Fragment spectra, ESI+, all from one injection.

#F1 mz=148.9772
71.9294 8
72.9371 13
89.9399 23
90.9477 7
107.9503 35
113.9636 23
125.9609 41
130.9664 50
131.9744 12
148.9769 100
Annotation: Reads as inorganic or metal-containing ion. Confidence 0.80. Retention time: 14.1 min.

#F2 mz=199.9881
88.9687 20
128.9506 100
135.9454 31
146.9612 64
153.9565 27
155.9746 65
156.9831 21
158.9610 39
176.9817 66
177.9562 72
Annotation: Reads as inorganic or metal-containing ion. Confidence 0.80. Retention time: 14.2 min.

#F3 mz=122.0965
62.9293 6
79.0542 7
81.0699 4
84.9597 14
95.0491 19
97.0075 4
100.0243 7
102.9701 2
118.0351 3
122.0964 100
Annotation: Ion formula probably C8H12N+. This spectrum alone may not be enough to confirm it. Retention time: 14.2 min.

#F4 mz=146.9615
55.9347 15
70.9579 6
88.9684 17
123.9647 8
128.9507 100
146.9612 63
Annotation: Reads as inorganic or metal-containing ion. Confidence 0.80. Retention time: 14.2 min.

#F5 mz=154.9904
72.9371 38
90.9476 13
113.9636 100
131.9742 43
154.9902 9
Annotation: Reads as inorganic or metal-containing ion. Confidence 0.80. Retention time: 14.2 min.

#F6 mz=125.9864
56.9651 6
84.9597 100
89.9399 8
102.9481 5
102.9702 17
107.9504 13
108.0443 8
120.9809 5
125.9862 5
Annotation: Reads as inorganic or metal-containing ion. Confidence 0.80. Retention time: 14.2 min.

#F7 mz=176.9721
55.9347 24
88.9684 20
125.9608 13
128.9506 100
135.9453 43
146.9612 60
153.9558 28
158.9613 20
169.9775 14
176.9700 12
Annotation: Reads as inorganic or metal-containing ion. Confidence 0.80. Retention time: 14.2 min.

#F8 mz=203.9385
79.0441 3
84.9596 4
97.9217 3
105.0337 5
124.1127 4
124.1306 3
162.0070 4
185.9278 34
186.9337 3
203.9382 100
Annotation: Reads as inorganic or metal-containing ion. A better scan would help confirm this. Confidence 0.78. Retention time: 14.2 min.

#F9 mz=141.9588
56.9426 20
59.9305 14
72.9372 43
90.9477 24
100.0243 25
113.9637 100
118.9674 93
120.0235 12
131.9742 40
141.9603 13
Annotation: Reads as inorganic or metal-containing ion. Confidence 0.80. Retention time: 14.2 min.

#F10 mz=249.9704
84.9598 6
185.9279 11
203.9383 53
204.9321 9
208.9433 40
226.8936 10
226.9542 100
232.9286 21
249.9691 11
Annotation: Reads as inorganic or metal-containing ion. Confidence 0.80. Retention time: 14.2 min.

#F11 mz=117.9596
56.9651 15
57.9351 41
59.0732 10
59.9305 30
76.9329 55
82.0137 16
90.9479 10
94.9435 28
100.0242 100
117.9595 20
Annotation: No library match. Formula: undetermined. Losses from the precursor: HCN to 90.9479. Retention time: 14.2 min.

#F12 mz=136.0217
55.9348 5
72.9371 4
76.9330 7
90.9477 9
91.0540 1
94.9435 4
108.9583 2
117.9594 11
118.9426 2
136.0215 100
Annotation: Reads as inorganic or metal-containing ion. Confidence 0.80. Retention time: 14.2 min.

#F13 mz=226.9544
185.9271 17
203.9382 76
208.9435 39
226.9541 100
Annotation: Reads as inorganic or metal-containing ion. Confidence 0.80. Retention time: 14.2 min.

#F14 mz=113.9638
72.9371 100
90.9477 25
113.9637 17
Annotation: Likely iron adduct ion: FeC2H4NO+. Confidence 0.97. Retention time: 14.2 min.

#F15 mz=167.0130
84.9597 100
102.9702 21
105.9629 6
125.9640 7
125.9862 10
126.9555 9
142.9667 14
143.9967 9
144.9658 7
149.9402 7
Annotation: Reads as inorganic or metal-containing ion. Confidence 0.80. Retention time: 14.2 min.

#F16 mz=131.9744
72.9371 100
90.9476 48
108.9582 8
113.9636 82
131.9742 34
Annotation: Reads as inorganic or metal-containing ion. Confidence 0.80. Retention time: 14.2 min.

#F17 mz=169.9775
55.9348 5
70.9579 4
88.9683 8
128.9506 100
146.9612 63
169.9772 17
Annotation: Reads as inorganic or metal-containing ion. Confidence 0.80. Retention time: 14.2 min.

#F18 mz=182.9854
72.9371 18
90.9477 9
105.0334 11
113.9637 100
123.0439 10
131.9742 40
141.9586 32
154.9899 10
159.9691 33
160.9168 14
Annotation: Reads as inorganic or metal-containing ion. Confidence 0.80. Retention time: 14.2 min.

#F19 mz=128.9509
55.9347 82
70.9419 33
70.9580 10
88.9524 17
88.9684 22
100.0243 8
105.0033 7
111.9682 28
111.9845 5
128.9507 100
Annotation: Reads as inorganic or metal-containing ion. Confidence 0.80. Retention time: 14.2 min.

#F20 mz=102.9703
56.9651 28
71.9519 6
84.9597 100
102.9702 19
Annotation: Reads as inorganic or metal-containing ion. Confidence 0.80. Retention time: 14.2 min.

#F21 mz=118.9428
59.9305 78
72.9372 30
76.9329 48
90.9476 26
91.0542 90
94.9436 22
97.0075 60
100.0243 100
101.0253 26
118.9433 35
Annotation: Reads as inorganic or metal-containing ion. Confidence 0.80. Retention time: 14.2 min.

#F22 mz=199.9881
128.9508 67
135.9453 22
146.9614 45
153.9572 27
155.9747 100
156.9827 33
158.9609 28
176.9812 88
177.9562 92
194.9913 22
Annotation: Reads as inorganic or metal-containing ion. Confidence 0.80. Retention time: 14.2 min.

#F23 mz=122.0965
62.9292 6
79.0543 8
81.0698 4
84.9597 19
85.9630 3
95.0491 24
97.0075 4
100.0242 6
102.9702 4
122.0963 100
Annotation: Ion formula probably C8H12N+. This spectrum alone may not be enough to confirm it. Retention time: 14.2 min.

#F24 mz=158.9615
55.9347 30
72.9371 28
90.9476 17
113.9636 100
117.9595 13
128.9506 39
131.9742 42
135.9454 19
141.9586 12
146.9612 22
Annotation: Reads as inorganic or metal-containing ion. Confidence 0.80. Retention time: 14.3 min.

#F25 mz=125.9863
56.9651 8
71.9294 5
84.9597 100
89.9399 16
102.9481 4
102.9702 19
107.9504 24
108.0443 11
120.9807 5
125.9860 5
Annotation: Reads as inorganic or metal-containing ion. Confidence 0.80. Retention time: 14.3 min.

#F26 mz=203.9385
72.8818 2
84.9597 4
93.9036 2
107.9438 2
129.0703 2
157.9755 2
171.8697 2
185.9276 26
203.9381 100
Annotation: Reads as inorganic or metal-containing ion. Confidence 0.80. Retention time: 14.3 min.

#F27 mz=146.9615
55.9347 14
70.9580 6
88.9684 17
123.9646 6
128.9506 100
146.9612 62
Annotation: Reads as inorganic or metal-containing ion. Confidence 0.80. Retention time: 14.3 min.

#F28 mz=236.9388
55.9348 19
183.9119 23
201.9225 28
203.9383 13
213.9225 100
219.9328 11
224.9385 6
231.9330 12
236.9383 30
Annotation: Reads as inorganic or metal-containing ion. Confidence 0.80. Retention time: 14.3 min.

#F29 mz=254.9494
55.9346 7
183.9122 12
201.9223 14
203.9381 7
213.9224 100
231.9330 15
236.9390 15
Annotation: Reads as inorganic or metal-containing ion. Confidence 0.80. Retention time: 14.3 min.

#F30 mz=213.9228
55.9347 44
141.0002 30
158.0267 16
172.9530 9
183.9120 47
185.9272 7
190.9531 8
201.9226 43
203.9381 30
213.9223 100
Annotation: Reads as inorganic or metal-containing ion. Confidence 0.80. Retention time: 14.3 min.

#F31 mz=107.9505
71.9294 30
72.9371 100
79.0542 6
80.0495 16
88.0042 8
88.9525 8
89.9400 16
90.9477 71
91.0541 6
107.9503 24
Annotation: Reads as inorganic or metal-containing ion. Confidence 0.80. Retention time: 14.3 min.

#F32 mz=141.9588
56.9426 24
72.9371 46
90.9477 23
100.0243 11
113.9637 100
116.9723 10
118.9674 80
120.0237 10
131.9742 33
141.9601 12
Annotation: Reads as inorganic or metal-containing ion. Confidence 0.80. Retention time: 14.3 min.

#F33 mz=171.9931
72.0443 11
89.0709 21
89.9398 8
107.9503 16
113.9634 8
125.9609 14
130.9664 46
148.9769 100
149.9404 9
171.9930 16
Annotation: Reads as inorganic or metal-containing ion. Confidence 0.80. Retention time: 14.3 min.

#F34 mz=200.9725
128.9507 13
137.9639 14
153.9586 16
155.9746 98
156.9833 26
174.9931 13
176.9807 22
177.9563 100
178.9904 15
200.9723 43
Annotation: Reads as inorganic or metal-containing ion. Confidence 0.80. Retention time: 14.3 min.

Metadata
Acquired on: Q Exactive
Study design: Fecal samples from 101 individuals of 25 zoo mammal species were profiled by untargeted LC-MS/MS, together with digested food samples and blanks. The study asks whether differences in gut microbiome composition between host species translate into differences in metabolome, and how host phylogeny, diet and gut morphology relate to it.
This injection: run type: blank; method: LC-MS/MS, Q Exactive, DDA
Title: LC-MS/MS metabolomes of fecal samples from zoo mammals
